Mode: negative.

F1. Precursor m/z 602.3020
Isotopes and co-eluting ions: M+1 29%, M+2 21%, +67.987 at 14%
61.9322 / 5; 63.9276 / 4; 117.8351 / 6; 192.9347 / 5; 242.0798 / 12; 283.2426 / 43 [C21H31-]; 327.2328 / 100 [C22H31O2-]; 362.2159 / 6; 552.3115 / 51
Interpretation: A weak lead: LPC 22:6, C30H50NO7P, [M+Cl]-. Estimated probability 0.55. It comes off at 298 s. CE 30.

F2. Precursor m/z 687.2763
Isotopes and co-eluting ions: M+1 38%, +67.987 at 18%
78.9587 / 11 [O3P-]; 152.9956 / 86; 241.0120 / 45; 303.2328 / 68 [C20H31O2-]; 315.0474 / 11; 353.2420 / 7; 619.2906 / 100 [C29H48O12P-]
Interpretation: Likely the lipid LPI 20:4 (C29H49O12P, [M-H+HCOONa]-). This ion alone may not settle the call. Estimated probability 0.73. It comes off at 264 s. CE 30.

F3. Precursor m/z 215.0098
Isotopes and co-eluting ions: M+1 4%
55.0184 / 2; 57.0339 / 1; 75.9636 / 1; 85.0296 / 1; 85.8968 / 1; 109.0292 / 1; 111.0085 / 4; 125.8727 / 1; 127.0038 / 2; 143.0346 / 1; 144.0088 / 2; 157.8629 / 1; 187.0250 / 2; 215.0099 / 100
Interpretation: Ion formula probably C10H3N2O4-. A better scan would help confirm this. It comes off at 266 s. CE 30.

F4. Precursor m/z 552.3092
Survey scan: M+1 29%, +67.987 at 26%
59.0135 / 10 [C2H3O2-]; 242.0803 / 13 [C7H17NO6P-]; 283.2427 / 79 [C21H31-]; 327.2327 / 100 [C22H31O2-]
Interpretation: A weak lead: PE O-24:6, C29H48NO7P, [M-H]-. Estimated probability 0.64. It comes off at 298 s. CE 30.

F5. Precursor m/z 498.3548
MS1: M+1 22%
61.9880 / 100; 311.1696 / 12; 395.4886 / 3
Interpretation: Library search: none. Formula candidates: C26H48N3O6- (54% of fragment height). It comes off at 266 s. CE 30.

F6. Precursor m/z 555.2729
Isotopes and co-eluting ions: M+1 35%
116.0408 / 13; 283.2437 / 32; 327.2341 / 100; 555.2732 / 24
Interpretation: Ion formula probably C28H44O9P-. It comes off at 274 s. CE 30.

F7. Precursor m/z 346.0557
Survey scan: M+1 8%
78.9590 / 100 [O3P- metaphosphate]; 96.9695 / 34 [H2O4P- dihydrogen phosphate]; 115.9207 / 5; 134.0469 / 7 [C5H4N5- deprotonated adenine]; 150.9799 / 4 [C3H4O5P-]; 330.8801 / 3; 346.0558 / 44 [C10H13N5O7P- (precursor)]
Interpretation: [M-H]- of C10H14N5O7P, probably adenosine 5'-monophosphate, Nc1ncnc2c1ncn2C1OC(COP(=O)(O)O)C(O)C1O. Likely class: Purine nucleotides. Estimated probability 0.85. It comes off at 263 s. CE 30.
Structure candidates for C10H14N5O7P [M-H]-, most likely first: adenosine 5'-monophosphate, Nc1ncnc2c1ncn2C1OC(COP(=O)(O)O)C(O)C1O 0.85 | none of these 0.15

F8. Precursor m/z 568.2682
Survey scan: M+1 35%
78.9590 / 12 [O3P-]; 152.9957 / 100 [C3H6O5P-]; 171.0065 / 4 [C3H8O6P-]; 481.2354 / 11 [C25H38O7P-]
Interpretation: A weak lead: LPS 22:6, C28H44NO9P, [M-H]-. Estimated probability 0.55. It comes off at 263 s. CE 30.

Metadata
Mass spectrometer: Thermo Q Exactive Orbitrap
Preparation in this study: Heart tissue (15 mg) extracted with 90% isopropanol, dried, reconstituted in acetonitrile/isopropanol/water with Splash Lipidomix standards. C18 reversed-phase UHPLC, Q Exactive Orbitrap, data-dependent MS/MS, positive and negative mode in separate runs.
Run details: method: negative mode; run type: pooled QC; material: Heart; sample source: Heart; chromatography: Reversed phase; Imtakt Cadenza CD-C18 (150 x 2.1mm, 3um)
Study: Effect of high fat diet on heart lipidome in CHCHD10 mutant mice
